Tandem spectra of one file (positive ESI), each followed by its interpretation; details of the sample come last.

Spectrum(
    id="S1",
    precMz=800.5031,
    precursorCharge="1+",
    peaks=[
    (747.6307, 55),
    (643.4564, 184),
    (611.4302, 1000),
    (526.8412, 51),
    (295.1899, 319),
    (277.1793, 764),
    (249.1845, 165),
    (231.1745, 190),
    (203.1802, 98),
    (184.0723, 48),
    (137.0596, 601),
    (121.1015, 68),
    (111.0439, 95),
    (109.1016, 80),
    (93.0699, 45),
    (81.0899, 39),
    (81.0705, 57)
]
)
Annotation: Small ions: 121.1015 C9H13+, 109.1016 C8H13+, 81.0705 C6H9+. tR 6.3 min.

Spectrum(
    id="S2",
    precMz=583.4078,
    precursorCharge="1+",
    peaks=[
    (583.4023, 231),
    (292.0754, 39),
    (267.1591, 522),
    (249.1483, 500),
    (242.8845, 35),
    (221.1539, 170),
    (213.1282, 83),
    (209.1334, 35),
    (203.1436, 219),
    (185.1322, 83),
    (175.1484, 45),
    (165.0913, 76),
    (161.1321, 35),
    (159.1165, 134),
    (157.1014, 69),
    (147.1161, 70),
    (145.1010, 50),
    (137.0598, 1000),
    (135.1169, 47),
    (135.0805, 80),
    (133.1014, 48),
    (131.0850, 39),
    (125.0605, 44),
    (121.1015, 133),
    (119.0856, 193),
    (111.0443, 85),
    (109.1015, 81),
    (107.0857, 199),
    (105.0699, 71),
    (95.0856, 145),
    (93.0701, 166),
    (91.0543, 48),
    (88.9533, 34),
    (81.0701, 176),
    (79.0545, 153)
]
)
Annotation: Small ions: 159.1165 C12H15+, 157.1014 C12H13+, 145.1010 C11H13+, 135.0805 C9H11O+, 121.1015 C9H13+, 119.0856 C9H11+, 111.0443 C6H7O2+, 109.1015 C8H13+, 107.0857 C8H11+, 105.0699 C8H9+, 95.0856 C7H11+, 93.0701 C7H9+, 81.0701 C6H9+, 79.0545 C6H7+. Tentative formulas, best first: C29H59O11+ (100% of fragment height). tR 5.8 min.

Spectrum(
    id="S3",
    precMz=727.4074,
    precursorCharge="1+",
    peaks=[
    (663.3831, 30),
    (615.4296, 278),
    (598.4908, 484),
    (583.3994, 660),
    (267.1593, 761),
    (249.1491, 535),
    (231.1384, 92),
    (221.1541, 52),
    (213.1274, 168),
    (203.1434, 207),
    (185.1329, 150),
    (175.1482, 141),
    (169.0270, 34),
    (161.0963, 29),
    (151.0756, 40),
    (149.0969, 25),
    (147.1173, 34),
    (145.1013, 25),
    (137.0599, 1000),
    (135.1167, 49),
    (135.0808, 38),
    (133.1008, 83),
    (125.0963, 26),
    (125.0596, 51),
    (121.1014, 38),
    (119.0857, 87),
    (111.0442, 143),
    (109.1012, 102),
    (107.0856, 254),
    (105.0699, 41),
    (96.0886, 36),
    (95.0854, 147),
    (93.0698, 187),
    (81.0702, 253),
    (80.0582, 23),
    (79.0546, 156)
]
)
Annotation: Small ions: 133.1008 C10H13+, 125.0596 C7H9O2+, 119.0857 C9H11+, 111.0442 C6H7O2+, 109.1012 C8H13+, 107.0856 C8H11+, 95.0854 C7H11+, 93.0698 C7H9+, 81.0702 C6H9+, 79.0546 C6H7+. Tentative formulas, best first: C41H59O11+ (88% of fragment height). tR 5.8 min.

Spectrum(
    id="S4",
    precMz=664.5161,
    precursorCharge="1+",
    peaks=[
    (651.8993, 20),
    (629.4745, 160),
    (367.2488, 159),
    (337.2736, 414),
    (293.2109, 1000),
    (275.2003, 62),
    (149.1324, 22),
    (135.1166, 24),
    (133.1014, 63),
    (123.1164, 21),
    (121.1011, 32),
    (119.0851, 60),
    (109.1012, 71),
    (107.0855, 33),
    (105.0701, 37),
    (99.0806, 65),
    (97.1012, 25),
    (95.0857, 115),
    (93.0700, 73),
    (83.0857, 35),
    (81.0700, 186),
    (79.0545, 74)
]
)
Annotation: Ion formula probably C39H70NO7+. tR 6.1 min.
Peaks: 367.2488 C21H35O5+ | 337.2736 C21H37O3+ | 293.2109 C18H29O3+ | 275.2003 C18H27O2+ | 133.1014 C10H13+ | 119.0851 C9H11+ | 109.1012 C8H13+ | 99.0806 C6H11O+ | 95.0857 C7H11+ | 93.0700 C7H9+ | 81.0700 C6H9+ | 79.0545 C6H7+

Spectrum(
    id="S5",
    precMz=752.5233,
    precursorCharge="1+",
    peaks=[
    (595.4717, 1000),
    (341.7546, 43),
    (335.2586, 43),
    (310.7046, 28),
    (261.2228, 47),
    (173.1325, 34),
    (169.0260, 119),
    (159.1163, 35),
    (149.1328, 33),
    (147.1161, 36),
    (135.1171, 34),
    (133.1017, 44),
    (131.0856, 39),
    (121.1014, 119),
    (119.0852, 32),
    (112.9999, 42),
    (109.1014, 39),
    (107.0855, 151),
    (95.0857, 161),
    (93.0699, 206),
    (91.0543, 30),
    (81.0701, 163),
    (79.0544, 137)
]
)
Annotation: Tentatively CCC=CCC=CCC=CCC=CCCCCC(=O)OC(COC(=O)CCCCCCCC=CCC=CCCCCCC)COP(=O)(O)OCC or a related isomer (C42H71O8P, [M+NH4]+). Estimated probability 0.52. tR 6.1 min.
Peaks: 335.2586 C21H35O3+ | 169.0260 C4H10O5P+ | 133.1017 C10H13+ | 121.1014 C9H13+ | 112.9999 CH6O4P+ | 107.0855 C8H11+ | 95.0857 C7H11+ | 93.0699 C7H9+ | 81.0701 C6H9+ | 79.0544 C6H7+

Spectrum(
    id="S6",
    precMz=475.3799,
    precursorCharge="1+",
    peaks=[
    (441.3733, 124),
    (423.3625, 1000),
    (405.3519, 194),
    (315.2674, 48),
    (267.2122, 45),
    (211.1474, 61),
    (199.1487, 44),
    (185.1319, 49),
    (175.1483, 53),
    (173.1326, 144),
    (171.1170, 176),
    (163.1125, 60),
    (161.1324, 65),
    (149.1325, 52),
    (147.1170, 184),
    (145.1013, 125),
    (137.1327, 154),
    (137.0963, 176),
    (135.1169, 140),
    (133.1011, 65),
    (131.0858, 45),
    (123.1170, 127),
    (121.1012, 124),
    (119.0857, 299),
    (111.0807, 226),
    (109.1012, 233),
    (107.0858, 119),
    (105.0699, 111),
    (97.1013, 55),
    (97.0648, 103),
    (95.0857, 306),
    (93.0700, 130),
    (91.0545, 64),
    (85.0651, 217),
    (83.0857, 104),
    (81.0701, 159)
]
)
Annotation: Ion formula probably C30H51O4+. Estimated probability 0.86. tR 5.7 min.
Peaks: 315.2674 C22H35O+ | 211.1474 C16H19+ | 199.1487 C15H19+ | 185.1319 C14H17+ | 175.1483 C13H19+ | 173.1326 C13H17+ | 171.1170 C13H15+ | 163.1125 C11H15O+ | 161.1324 C12H17+ | 149.1325 C11H17+ | 147.1170 C11H15+ | 145.1013 C11H13+ | 137.1327 C10H17+ | 137.0963 C9H13O+ | 135.1169 C10H15+ | 133.1011 C10H13+ | 131.0858 C10H11+ | 123.1170 C9H15+ | 121.1012 C9H13+ | 119.0857 C9H11+ | 111.0807 C7H11O+ | 109.1012 C8H13+ | 107.0858 C8H11+ | 105.0699 C8H9+ | 97.1013 C7H13+ | 97.0648 C6H9O+ | 95.0857 C7H11+ | 93.0700 C7H9+ | 91.0545 C7H7+ | 85.0651 C5H9O+ | 83.0857 C6H11+ | 81.0701 C6H9+

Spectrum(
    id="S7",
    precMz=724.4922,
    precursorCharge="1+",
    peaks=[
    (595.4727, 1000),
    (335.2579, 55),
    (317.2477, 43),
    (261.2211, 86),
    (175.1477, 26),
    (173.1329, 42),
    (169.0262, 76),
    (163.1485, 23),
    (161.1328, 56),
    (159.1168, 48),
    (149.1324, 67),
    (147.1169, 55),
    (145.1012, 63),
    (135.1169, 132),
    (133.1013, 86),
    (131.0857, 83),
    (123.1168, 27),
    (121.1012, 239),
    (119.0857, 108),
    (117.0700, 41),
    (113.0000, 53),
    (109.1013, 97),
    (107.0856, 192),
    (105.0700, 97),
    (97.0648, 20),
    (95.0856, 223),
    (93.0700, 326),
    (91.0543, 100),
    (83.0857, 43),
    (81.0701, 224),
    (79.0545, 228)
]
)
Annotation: Ion formula probably C40H71NO8P+. Estimated probability 0.86. tR 6.0 min.
Peaks: 335.2579 C21H35O3+ | 317.2477 C21H33O2+ | 261.2211 C18H29O+ | 173.1329 C13H17+ | 169.0262 C4H10O5P+ | 161.1328 C12H17+ | 159.1168 C12H15+ | 149.1324 C11H17+ | 147.1169 C11H15+ | 145.1012 C11H13+ | 135.1169 C10H15+ | 133.1013 C10H13+ | 131.0857 C10H11+ | 121.1012 C9H13+ | 119.0857 C9H11+ | 117.0700 C9H9+ | 113.0000 CH6O4P+ | 109.1013 C8H13+ | 107.0856 C8H11+ | 105.0700 C8H9+ | 95.0856 C7H11+ | 93.0700 C7H9+ | 91.0543 C7H7+ | 83.0857 C6H11+ | 81.0701 C6H9+ | 79.0545 C6H7+

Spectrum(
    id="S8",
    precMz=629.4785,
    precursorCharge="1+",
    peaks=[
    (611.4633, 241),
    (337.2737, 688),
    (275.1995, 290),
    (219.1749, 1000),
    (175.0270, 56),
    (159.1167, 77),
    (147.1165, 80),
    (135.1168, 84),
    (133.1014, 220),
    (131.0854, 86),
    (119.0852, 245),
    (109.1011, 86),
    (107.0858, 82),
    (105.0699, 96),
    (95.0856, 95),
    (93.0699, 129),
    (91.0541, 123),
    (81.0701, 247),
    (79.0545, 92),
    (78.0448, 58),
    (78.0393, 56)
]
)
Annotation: Ion formula probably C39H65O6+. This ion alone may not settle the call. Estimated probability 0.67. tR 6.2 min.
Peaks: 337.2737 C21H37O3+ | 275.1995 C18H27O2+ | 219.1749 C15H23O+ | 159.1167 C12H15+ | 147.1165 C11H15+ | 135.1168 C10H15+ | 133.1014 C10H13+ | 131.0854 C10H11+ | 119.0852 C9H11+ | 109.1011 C8H13+ | 107.0858 C8H11+ | 105.0699 C8H9+ | 95.0856 C7H11+ | 93.0699 C7H9+ | 91.0541 C7H7+ | 81.0701 C6H9+ | 79.0545 C6H7+

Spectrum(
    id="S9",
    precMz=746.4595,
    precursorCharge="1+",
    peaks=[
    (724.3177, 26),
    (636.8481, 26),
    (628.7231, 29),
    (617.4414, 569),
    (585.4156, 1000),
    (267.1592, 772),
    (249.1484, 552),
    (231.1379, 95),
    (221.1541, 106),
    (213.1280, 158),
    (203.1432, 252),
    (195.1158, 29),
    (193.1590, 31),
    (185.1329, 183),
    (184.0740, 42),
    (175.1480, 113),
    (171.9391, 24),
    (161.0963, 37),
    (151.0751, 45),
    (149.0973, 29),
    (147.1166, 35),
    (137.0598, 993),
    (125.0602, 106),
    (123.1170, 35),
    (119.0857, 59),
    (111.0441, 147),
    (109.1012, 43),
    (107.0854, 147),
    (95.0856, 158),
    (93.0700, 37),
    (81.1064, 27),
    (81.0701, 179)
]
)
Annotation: Small ions: 125.0602 C7H9O2+, 119.0857 C9H11+, 111.0441 C6H7O2+, 107.0854 C8H11+, 95.0856 C7H11+, 81.0701 C6H9+. Tentative formulas, best first: C38H69NO11P+ (100% of fragment height). tR 6.1 min.

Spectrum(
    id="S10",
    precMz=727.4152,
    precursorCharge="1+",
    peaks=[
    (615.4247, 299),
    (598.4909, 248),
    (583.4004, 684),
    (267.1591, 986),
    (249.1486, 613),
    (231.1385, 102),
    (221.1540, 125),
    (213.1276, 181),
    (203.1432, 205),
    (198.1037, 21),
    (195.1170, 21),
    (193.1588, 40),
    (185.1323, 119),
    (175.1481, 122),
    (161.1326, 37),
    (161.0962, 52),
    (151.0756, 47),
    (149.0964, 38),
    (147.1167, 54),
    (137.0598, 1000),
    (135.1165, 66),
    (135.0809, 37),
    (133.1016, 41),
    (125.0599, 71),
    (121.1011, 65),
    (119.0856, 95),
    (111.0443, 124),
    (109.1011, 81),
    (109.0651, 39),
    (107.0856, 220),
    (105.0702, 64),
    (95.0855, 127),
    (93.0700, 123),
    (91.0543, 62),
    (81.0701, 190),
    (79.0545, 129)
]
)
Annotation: Small ions: 147.1167 C11H15+, 135.1165 C10H15+, 125.0599 C7H9O2+, 121.1011 C9H13+, 119.0856 C9H11+, 111.0443 C6H7O2+, 109.1011 C8H13+, 107.0856 C8H11+, 105.0702 C8H9+, 95.0855 C7H11+, 93.0700 C7H9+, 91.0543 C7H7+, 81.0701 C6H9+, 79.0545 C6H7+. tR 5.7 min.

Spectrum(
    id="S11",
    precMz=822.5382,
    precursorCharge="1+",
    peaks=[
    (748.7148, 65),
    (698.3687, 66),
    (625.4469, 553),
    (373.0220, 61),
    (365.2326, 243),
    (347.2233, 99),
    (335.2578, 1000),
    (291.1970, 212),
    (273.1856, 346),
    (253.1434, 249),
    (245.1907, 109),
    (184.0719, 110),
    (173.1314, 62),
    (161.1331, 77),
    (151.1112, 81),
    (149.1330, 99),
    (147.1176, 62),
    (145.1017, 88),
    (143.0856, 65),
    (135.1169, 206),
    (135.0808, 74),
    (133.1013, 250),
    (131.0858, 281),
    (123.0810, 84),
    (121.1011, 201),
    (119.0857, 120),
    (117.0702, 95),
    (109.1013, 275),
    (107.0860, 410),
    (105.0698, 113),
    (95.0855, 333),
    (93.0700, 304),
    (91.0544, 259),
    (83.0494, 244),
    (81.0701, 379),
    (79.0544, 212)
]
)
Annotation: Ion formula probably C45H76NO12+. Estimated probability 0.78. tR 5.7 min.
Peaks: 625.4469 C39H61O6+ | 365.2326 C21H33O5+ | 347.2233 C21H31O4+ | 335.2578 C21H35O3+ | 291.1970 C21H25N+• | 273.1856 C18H25O2+ | 253.1434 C14H21O4+ | 245.1907 C17H25O+ | 161.1331 C12H17+ | 151.1112 C10H15O+ | 149.1330 C11H17+ | 147.1176 C11H15+ | 145.1017 C11H13+ | 143.0856 C11H11+ | 135.1169 C10H15+ | 135.0808 C9H11O+ | 133.1013 C10H13+ | 131.0858 C10H11+ | 123.0810 C8H11O+ | 121.1011 C9H13+ | 119.0857 C9H11+ | 117.0702 C9H9+ | 109.1013 C8H13+ | 107.0860 C8H11+ | 105.0698 C8H9+ | 95.0855 C7H11+ | 93.0700 C7H9+ | 91.0544 C7H7+ | 83.0494 C5H7O+ | 81.0701 C6H9+ | 79.0544 C6H7+

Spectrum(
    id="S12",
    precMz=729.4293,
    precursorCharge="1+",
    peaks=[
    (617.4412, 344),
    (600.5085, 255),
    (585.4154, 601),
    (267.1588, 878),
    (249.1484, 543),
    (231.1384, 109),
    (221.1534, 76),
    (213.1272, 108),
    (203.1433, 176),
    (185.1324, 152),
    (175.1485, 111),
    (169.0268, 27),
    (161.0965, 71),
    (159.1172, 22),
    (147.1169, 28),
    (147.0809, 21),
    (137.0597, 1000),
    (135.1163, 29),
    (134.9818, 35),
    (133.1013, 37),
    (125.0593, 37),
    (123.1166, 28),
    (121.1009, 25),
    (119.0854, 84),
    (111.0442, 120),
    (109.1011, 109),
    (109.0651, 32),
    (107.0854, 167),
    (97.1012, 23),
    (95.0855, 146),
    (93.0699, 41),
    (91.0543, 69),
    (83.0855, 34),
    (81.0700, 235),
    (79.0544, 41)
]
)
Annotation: Small ions: 119.0854 C9H11+, 111.0442 C6H7O2+, 109.1011 C8H13+, 107.0854 C8H11+, 95.0855 C7H11+, 91.0543 C7H7+, 81.0700 C6H9+. tR 6.2 min.

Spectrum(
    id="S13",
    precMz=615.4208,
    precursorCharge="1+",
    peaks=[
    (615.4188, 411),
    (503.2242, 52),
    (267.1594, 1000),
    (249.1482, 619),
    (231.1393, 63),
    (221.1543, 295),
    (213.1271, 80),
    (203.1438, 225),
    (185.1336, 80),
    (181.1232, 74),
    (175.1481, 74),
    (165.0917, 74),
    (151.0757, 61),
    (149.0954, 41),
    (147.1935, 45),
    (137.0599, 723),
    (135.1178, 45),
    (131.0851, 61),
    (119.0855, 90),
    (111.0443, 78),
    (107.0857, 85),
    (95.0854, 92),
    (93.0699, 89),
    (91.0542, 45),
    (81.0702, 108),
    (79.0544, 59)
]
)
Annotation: Small ions: 165.0917 C10H13O2+, 131.0851 C10H11+, 119.0855 C9H11+, 111.0443 C6H7O2+, 107.0857 C8H11+, 95.0854 C7H11+, 93.0699 C7H9+, 81.0702 C6H9+, 79.0544 C6H7+. tR 5.8 min.

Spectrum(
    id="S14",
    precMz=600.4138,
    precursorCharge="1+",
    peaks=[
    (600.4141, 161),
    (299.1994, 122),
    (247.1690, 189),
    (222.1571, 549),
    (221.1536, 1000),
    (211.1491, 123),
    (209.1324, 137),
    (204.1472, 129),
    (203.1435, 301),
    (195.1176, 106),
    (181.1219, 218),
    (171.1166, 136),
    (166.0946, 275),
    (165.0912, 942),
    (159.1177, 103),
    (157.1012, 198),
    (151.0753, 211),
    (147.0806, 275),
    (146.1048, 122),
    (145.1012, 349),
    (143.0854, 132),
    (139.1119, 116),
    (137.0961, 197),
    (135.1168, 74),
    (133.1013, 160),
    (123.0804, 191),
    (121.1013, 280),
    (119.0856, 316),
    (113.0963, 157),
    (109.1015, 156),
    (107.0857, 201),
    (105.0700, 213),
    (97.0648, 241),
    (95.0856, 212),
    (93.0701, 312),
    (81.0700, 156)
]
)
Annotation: Ion formula probably C40H55O4+. What was isolated is the M+1 isotope of that ion. Estimated probability 0.53. tR 5.6 min.

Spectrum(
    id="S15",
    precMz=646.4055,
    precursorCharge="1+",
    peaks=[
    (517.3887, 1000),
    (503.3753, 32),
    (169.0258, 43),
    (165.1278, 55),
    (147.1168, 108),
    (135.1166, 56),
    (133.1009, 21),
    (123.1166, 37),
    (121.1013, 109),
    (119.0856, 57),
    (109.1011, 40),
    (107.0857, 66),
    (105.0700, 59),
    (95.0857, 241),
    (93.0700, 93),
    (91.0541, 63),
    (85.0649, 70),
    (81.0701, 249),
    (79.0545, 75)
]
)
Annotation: Small ions: 165.1278 C11H17O+, 147.1168 C11H15+, 135.1166 C10H15+, 121.1013 C9H13+, 119.0856 C9H11+, 107.0857 C8H11+, 105.0700 C8H9+, 95.0857 C7H11+, 93.0700 C7H9+, 91.0541 C7H7+, 85.0649 C5H9O+, 81.0701 C6H9+, 79.0545 C6H7+. Tentative formulas, best first: C35H56N3O8+ (97% of fragment height). tR 5.7 min.

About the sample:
Species: Cucumis melo and Bacillus subtilis
Instrument: Q Exactive
Preparation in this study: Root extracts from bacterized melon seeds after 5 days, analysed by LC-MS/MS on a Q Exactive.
Sample: strain: FZB42; setting: root position: inicio; material: seed root; time: 5 days
Project: Bacterized roots 3
Accession: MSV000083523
